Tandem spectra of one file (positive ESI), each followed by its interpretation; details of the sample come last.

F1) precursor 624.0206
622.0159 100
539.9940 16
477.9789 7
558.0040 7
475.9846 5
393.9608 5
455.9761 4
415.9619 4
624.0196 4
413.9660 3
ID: Likely inorganic or metal-containing ion. Elutes at 724 s.

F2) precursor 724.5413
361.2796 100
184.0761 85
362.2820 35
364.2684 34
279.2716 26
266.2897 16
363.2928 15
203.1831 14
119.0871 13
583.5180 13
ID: Mass differences fit C2H8NO4P to 583.5180. Elutes at 735 s.

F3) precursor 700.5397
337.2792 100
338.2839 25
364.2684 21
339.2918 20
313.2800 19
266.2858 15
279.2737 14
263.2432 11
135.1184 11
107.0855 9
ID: Low-mass fragments fit 107.0855 C8H11+. Elutes at 741 s.

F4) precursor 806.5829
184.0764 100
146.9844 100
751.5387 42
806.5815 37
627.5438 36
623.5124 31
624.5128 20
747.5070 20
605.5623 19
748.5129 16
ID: Mass differences fit C3H9N to 747.5070. Elutes at 746 s.

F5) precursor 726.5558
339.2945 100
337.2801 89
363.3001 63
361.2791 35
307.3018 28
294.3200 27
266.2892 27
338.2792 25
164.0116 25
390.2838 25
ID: Not annotated. Elutes at 753 s.

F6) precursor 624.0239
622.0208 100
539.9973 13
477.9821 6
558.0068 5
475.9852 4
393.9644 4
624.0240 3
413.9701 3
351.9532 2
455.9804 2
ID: Likely inorganic or metal-containing ion. A better scan would help confirm this. Elutes at 757 s.

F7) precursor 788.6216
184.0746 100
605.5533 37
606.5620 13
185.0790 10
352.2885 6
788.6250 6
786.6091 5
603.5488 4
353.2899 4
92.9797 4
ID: C44H87NO8P+; most likely C44H86NO8P as [M+H]+. No structure assigned. Likely class: Glycerophospholipids. A better scan would help confirm this. Elutes at 769 s.
Peaks:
606.5620 C42H72NO+ (C2H15O7P lost)

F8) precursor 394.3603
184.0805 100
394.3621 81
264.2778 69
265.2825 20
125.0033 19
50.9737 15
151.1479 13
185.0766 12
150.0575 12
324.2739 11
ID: Low-mass fragments fit 151.1479 C11H19+. Elutes at 775 s.

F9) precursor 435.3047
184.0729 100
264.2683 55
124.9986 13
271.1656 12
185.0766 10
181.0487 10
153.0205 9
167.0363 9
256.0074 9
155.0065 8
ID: Ranked ion formulas (unconfirmed): C21H43N2O7+ 0.15. Elutes at 981 s.

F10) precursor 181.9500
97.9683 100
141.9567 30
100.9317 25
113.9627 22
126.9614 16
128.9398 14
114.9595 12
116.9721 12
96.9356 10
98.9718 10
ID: Likely inorganic or metal-containing ion. A better scan would help confirm this. Elutes at 994 s.

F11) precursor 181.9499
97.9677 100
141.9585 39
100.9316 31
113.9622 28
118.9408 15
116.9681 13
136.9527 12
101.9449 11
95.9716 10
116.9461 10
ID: Likely inorganic or metal-containing ion. A better scan would help confirm this. Elutes at 999 s.

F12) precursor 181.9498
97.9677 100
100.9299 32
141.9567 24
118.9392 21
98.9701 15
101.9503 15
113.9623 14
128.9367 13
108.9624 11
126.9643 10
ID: Likely inorganic or metal-containing ion. Elutes at 1000 s.

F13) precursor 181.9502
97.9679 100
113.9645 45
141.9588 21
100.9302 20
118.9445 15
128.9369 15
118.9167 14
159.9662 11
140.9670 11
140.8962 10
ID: Likely inorganic or metal-containing ion. A better scan would help confirm this. Elutes at 1015 s.

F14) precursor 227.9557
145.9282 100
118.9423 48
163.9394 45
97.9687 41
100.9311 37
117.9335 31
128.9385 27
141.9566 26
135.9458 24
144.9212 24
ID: Mass differences fit CH2O2 + H2O to 163.9394. Elutes at 1021 s.

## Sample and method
Species: Homo sapiens
Acquired on: maXis
Study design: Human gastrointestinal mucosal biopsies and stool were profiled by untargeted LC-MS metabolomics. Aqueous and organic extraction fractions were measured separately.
Method: organic extract, maXis
Material: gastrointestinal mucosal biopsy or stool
Dataset: Human dataset
Keywords: Human, Gastrointestinal tract
